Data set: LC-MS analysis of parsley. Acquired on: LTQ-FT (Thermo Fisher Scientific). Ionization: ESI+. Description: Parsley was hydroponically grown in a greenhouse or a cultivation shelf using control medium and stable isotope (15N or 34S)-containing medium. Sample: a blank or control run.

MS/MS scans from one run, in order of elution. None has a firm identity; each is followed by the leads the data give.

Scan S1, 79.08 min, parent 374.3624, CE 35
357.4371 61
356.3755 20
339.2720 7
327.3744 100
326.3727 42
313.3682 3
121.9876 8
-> Tentative composition C22H48NO3+. This scan alone may not settle the call. Some main peaks are unassigned, so the spectrum may be mixed.

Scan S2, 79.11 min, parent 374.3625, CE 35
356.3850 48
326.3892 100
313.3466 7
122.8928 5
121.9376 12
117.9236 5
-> Tentative composition C22H48NO3+. This scan alone may not settle the call. Some main peaks are unassigned, so the spectrum may be mixed.

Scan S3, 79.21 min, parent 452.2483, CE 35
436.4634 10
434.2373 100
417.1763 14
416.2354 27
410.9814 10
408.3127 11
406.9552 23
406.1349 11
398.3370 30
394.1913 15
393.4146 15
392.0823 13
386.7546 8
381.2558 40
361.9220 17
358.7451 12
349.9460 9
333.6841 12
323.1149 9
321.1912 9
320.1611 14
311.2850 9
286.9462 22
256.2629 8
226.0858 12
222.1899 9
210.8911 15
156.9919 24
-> Mass differences fit H2O to 434.2373. No confident formula. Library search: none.
